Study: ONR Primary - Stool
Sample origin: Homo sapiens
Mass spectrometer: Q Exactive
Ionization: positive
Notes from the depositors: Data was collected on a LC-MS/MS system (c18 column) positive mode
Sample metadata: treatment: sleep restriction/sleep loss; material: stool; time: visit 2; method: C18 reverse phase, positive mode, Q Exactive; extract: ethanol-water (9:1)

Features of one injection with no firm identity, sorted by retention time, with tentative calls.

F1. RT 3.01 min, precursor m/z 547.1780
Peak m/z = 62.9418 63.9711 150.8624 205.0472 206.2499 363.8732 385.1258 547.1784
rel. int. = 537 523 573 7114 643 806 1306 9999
ion = - - - [C9H10NaO4+] - - [C19H22NaO7+ (C6H10O5 lost)] [C25H32NaO12+ (precursor)]
Best ion formula, uncertain: C25H32NaO12+. Confidence 0.87.

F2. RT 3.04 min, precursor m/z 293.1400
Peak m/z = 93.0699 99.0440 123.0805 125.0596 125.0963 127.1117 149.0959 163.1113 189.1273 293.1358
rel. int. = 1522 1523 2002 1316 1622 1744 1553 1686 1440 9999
Low-mass fragments fit 163.1113 C11H15O+, 149.0959 C10H13O+, 127.1117 C8H15O+, 125.0963 C8H13O+, 125.0596 C7H9O2+, 123.0805 C8H11O+, 99.0440 C5H7O2+, 93.0699 C7H9+.

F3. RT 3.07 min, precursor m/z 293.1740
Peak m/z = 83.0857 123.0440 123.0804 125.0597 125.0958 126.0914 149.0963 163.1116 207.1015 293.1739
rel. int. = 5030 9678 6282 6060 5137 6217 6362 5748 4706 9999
Low-mass fragments fit 163.1116 C11H15O+, 149.0963 C10H13O+, 126.0914 C7H12NO+, 125.0958 C8H13O+, 125.0597 C7H9O2+, 123.0804 C8H11O+, 123.0440 C7H7O2+, 83.0857 C6H11+.

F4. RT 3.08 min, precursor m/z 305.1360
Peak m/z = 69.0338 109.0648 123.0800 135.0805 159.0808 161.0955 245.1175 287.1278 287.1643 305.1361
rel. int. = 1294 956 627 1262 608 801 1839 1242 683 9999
ion = [C4H5O+] [C7H9O+ (C8H13NaO4 lost)] [C8H11O+ (C7H11NaO4 lost)] [C9H11O+ (C6H11NaO4 lost)] [C11H11O+ (C4H11NaO4 lost)] [C11H13O+ (C4H9NaO4 lost)] [C15H17O3+ (H5NaO2 lost)] - - [C15H22NaO5+ (precursor)]
Best ion formula, uncertain: C15H22NaO5+. Confidence 0.74.

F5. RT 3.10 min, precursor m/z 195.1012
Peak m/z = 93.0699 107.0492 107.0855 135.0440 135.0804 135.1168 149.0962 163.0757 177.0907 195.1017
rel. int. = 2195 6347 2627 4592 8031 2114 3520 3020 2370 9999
ion = [C7H9+ (C4H6O3 lost)] [C7H7O+ (C4H8O2 lost)] [C8H11+ (C3H4O3 lost)] [C8H7O2+ (C3H8O lost)] [C9H11O+ (C2H4O2 lost)] - [C10H13O+ (CH2O2 lost)] [C10H11O2+ (CH4O lost)] [C11H13O2+ (H2O lost)] [C11H15O3+ (precursor)]
Ion C11H15O3+, likely [M+H]+ of C11H14O3; structure open. Confidence 0.77.

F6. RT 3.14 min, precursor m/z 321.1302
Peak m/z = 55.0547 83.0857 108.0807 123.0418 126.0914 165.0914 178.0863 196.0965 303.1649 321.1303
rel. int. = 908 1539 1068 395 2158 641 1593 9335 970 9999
Low-mass fragments fit 165.0914 C10H13O2+, 126.0914 C7H12NO+, 108.0807 C7H10N+, 83.0857 C6H11+, 55.0547 C4H7+.

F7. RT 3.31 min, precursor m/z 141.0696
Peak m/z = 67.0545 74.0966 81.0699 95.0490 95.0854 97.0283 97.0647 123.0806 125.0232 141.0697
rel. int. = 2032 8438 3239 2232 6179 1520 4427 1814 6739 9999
Best ion formula, uncertain: C11H9+. The call may need more than this one scan.

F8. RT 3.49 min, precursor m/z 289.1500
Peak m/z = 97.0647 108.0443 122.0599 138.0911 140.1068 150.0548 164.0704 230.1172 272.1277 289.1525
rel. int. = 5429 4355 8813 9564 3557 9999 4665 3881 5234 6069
Low-mass fragments fit 122.0599 C7H8NO+, 108.0443 C6H6NO+.

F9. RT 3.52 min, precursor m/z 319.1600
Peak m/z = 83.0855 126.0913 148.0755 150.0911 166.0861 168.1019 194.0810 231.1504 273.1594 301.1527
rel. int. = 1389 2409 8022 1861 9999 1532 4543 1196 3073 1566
Ranked ion formulas (unconfirmed): C12H23N4O6+ 0.59. Top candidate: [M+H]+ of C12H22N4O6. If C12H23N4O6+: peaks explained: 194.0810 C10H12NO3+, 168.1019 C9H14NO2+, 166.0861 C9H12NO2+, 150.0911 C9H12NO+, 148.0755 C9H10NO+, 126.0913 C7H12NO+, 83.0855 C6H11+.

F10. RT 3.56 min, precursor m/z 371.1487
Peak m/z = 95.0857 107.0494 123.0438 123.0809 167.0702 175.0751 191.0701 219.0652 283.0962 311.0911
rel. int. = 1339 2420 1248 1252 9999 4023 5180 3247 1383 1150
ion = [C7H11+] [C7H7O+] [C7H7O2+] [C8H11O+] [C9H11O3+] [C11H11O2+ (C10H12O4 lost)] [C11H11O3+ (C10H12O3 lost)] [C12H11O4+ (C9H12O2 lost)] [C17H15O4+ (C4H8O2 lost)] [C18H15O5+ (C3H8O lost)]
Best ion formula, uncertain: C21H23O6+. Confidence 0.81.

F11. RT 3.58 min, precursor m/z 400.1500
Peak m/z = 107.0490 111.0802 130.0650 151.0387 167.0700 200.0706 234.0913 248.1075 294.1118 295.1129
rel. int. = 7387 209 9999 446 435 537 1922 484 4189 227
Ranked ion formulas (unconfirmed): C20H22N3O6+ 0.52. Top candidate: [M+H]+ of C20H21N3O6. If C20H22N3O6+: peaks explained: 294.1118 C18H16NO3+, 248.1075 C17H14NO+, 234.0913 C16H12NO+, 200.0706 C12H10NO2+, 167.0700 C9H11O3+, 151.0387 C8H7O3+, 130.0650 C9H8N+, 107.0490 C7H7O+.

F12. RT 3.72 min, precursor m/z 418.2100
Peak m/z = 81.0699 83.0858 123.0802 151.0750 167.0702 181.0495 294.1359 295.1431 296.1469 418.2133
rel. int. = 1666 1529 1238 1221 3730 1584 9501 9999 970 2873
Low-mass fragments fit 123.0802 C8H11O+, 83.0858 C6H11+, 81.0699 C6H9+.

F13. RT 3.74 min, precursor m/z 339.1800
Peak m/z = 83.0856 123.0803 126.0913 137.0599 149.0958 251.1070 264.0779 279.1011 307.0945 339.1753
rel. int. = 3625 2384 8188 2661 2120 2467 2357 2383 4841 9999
Low-mass fragments fit 149.0958 C10H13O+, 137.0599 C8H9O2+, 126.0913 C7H12NO+, 123.0803 C8H11O+, 83.0856 C6H11+.

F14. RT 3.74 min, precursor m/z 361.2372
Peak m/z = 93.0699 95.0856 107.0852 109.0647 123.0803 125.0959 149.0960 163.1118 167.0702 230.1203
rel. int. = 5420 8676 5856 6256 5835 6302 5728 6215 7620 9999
ion = [C7H9+] [C7H11+] [C8H11+] [C7H9O+] [C8H11O+] [C8H13O+] [C10H13O+] [C11H15O+ (C11H18O3 lost)] [C9H11O3+ (C13H22O lost)] -
The ion is C22H33O4+. Confidence 0.99.

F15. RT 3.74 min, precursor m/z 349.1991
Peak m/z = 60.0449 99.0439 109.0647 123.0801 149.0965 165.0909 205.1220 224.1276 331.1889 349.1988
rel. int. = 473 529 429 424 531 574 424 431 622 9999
ion = - [C5H7O2+] [C7H9O+] [C8H11O+] [C10H13O+] [C10H13O2+ (C10H16O3 lost)] [C13H17O2+ (C7H12O3 lost)] - - [C20H29O5+ (precursor)]
The ion is C20H29O5+. Confidence 0.99.
